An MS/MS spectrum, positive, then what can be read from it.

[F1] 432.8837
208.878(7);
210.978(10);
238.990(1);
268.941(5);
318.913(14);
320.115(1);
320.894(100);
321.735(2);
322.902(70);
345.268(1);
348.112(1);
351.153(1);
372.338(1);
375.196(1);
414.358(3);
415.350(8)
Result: Reads as inorganic or metal-containing ion. (p = 0.80). RT 5168 s.

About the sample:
Species: Mus musculus
MS platform: LTQ Orbitrap Velos
Material: brain cortex
Method: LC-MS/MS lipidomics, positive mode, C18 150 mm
Extract: MPLEx chloroform/methanol, lipid phase
Treatment: West Nile virus E218A mutant
Strain: C57BL/6J
Time: 4 days
Project: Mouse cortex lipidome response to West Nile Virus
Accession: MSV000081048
